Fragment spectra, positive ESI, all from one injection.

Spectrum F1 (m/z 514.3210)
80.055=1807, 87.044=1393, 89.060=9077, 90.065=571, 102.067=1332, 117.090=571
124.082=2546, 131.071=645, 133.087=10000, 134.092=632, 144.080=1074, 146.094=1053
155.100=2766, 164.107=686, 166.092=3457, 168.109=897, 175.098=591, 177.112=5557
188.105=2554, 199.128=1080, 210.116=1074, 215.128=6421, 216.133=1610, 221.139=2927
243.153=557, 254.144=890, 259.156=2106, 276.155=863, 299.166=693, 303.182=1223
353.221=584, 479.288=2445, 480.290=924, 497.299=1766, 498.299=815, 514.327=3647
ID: The ion is C23H48NO11+. Confidence 0.95. It comes off at 228 s.
Peak formulas, by exact mass: 87.044 = C4H7O2+ | 89.060 = C4H9O2+ | 117.090 = C6H13O2+ | 131.071 = C6H11O3+ | 164.107 = C10H14NO+ | 215.128 = C11H19O4+ | 221.139 = C10H21O5+ | 259.156 = C16H21NO2+• | 514.327 = precursor

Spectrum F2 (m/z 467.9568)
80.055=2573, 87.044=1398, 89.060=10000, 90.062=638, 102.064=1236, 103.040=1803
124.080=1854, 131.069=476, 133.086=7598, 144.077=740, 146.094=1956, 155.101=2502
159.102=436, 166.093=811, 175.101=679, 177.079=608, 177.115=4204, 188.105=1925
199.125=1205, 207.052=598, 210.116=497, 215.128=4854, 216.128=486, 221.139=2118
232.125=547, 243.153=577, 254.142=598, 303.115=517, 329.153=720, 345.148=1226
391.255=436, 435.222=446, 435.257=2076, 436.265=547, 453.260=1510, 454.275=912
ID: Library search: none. No confident formula. Small ions: 103.040 C4H7O3+, 89.060 C4H9O2+, 87.044 C4H7O2+. It comes off at 225 s.

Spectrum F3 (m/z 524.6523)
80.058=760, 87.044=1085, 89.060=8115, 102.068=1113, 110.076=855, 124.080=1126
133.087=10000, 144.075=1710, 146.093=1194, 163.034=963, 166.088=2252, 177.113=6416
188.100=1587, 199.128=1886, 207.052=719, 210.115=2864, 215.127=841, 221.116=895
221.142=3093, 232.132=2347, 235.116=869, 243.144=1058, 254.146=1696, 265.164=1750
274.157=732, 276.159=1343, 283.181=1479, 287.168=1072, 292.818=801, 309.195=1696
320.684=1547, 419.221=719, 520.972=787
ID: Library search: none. No confident formula. Small ions: 89.060 C4H9O2+, 87.044 C4H7O2+. It comes off at 228 s.

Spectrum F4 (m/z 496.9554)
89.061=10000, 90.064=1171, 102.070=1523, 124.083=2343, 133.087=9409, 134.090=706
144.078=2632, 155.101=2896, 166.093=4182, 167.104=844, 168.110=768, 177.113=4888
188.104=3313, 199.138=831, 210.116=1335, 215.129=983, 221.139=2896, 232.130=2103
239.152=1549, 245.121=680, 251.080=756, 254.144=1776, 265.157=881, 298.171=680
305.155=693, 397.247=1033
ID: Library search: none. No confident formula. Small ions: 89.061 C4H9O2+. It comes off at 226 s.

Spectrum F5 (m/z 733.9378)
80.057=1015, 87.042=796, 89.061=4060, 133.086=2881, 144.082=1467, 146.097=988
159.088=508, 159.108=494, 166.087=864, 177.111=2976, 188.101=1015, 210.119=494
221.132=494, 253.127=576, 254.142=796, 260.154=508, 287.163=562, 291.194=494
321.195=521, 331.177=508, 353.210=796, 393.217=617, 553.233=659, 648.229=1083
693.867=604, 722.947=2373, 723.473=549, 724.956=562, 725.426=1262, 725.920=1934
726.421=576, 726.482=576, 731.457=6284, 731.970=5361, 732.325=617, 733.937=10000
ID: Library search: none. No confident formula. Small ions: 166.087 C9H12NO2+, 146.097 C10H12N+. It comes off at 226 s.

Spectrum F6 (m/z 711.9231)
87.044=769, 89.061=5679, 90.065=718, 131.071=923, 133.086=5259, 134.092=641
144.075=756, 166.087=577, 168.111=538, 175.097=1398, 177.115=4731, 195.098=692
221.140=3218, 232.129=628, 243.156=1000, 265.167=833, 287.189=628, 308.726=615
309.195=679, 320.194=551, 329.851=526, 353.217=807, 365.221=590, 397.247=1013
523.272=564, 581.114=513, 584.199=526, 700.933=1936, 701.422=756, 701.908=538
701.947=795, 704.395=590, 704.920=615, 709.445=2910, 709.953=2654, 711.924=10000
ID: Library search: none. No confident formula. Small ions: 166.087 C9H12NO2+, 87.044 C4H7O2+. It comes off at 225 s.

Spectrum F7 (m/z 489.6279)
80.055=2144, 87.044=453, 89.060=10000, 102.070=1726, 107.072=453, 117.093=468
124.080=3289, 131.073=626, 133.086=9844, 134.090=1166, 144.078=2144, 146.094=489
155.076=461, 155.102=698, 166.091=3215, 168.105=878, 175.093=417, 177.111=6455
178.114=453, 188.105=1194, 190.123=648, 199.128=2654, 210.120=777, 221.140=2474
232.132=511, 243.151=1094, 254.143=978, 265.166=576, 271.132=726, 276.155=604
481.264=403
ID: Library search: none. No confident formula. Small ions: 89.060 C4H9O2+. It comes off at 226 s.

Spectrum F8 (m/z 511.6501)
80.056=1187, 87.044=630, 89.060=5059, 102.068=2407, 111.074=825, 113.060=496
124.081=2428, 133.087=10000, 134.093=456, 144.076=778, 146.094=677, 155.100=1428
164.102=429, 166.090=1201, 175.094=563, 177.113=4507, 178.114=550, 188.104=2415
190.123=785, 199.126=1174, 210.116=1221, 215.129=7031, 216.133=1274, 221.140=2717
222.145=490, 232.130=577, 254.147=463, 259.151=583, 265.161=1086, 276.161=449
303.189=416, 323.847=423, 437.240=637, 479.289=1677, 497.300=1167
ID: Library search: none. No confident formula. Small ions: 144.076 C5H10N3O2+, 89.060 C4H9O2+, 87.044 C4H7O2+. It comes off at 228 s.

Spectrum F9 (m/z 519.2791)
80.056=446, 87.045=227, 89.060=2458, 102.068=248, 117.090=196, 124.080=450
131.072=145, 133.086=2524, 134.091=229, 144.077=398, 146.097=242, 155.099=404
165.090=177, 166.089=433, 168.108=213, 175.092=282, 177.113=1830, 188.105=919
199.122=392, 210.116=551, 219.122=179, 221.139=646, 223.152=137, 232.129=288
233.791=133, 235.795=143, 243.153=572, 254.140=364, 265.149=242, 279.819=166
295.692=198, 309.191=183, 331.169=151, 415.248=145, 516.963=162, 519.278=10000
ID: Ion formula probably C25H43O11+. This scan alone may not settle the call. It comes off at 228 s.

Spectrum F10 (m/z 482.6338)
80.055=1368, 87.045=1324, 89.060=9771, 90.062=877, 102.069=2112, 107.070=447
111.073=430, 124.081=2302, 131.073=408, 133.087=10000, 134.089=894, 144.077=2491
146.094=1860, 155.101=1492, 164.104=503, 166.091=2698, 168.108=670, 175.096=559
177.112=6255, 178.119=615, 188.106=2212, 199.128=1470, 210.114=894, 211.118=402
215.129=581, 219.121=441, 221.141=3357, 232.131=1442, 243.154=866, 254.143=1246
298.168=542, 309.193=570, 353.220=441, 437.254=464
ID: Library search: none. No confident formula. Small ions: 89.060 C4H9O2+, 87.045 C4H7O2+. It comes off at 225 s.

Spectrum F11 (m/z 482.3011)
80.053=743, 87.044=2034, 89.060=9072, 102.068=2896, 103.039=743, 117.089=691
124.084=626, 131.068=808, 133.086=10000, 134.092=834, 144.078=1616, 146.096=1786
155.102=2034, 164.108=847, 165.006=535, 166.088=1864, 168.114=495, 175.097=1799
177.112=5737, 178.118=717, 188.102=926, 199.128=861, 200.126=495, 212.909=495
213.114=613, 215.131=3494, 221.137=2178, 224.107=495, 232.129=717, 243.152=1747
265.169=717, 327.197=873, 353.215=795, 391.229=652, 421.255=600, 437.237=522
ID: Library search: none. No confident formula. Small ions: 164.108 C10H14NO+, 146.096 C10H12N+, 103.039 C4H7O3+, 89.060 C4H9O2+, 87.044 C4H7O2+. It comes off at 227 s.

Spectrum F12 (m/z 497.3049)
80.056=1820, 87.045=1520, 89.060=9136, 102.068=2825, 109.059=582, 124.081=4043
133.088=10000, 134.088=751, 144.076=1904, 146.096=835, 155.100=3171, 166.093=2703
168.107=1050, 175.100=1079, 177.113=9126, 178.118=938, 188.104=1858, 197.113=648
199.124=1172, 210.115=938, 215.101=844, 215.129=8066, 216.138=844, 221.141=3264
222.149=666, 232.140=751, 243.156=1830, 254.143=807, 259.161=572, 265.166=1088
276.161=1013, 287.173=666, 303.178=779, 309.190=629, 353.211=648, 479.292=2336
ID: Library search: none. No confident formula. Losses from the precursor: H2O to 479.292. Small ions: 146.096 C10H12N+, 144.076 C5H10N3O2+, 89.060 C4H9O2+. It comes off at 227 s.

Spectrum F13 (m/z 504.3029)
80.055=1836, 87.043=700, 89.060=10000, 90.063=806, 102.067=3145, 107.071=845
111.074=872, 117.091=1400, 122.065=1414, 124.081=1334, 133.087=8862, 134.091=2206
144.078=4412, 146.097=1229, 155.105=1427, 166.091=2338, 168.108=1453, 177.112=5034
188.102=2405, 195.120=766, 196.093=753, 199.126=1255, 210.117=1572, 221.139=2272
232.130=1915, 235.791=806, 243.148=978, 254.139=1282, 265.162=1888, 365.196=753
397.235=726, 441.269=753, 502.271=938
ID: The ion is C21H46NO12+. This scan alone may not settle the call. Confidence 0.91. It comes off at 226 s.
Peak formulas, by exact mass: 87.043 = C4H7O2+ | 89.060 = C4H9O2+ | 117.091 = C6H13O2+ | 155.105 = C9H15O2+ | 221.139 = C10H21O5+ | 254.139 = C13H20NO4+ | 441.269 = C20H41O10+ (loss of CH5NO2)

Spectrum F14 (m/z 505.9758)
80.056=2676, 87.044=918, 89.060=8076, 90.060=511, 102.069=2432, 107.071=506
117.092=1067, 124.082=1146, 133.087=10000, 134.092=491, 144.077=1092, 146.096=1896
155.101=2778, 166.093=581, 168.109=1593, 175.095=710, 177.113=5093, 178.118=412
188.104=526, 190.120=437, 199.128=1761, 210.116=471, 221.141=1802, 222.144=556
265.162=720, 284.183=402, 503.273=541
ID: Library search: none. No confident formula. Small ions: 146.096 C10H12N+, 89.060 C4H9O2+, 87.044 C4H7O2+. It comes off at 228 s.

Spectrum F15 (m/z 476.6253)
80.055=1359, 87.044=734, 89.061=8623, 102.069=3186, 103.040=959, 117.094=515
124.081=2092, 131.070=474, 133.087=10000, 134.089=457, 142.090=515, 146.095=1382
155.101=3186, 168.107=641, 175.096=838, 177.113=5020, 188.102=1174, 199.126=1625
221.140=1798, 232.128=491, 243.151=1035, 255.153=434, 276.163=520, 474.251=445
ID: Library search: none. No confident formula. Small ions: 87.044 C4H7O2+. It comes off at 225 s.

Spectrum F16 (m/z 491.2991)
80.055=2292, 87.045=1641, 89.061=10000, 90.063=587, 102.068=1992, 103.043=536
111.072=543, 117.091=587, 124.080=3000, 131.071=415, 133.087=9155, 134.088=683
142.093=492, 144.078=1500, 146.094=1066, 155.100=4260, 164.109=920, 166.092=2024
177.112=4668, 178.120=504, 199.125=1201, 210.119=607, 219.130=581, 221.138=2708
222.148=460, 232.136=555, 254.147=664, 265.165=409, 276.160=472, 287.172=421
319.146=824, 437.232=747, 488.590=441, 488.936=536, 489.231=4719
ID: Ion formula probably C28H43O7+. This scan alone may not settle the call. It comes off at 226 s.

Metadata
Sample origin: Homo sapiens
Mass spectrometer: maXis
Preparation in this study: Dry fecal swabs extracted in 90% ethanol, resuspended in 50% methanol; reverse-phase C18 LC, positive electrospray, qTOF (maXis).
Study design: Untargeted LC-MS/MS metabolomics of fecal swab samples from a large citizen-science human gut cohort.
Material: feces
Clinical group: unhealthy (not otherwise specified)
Extract: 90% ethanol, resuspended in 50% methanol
Data set: AmericanGut3K dataset
Repository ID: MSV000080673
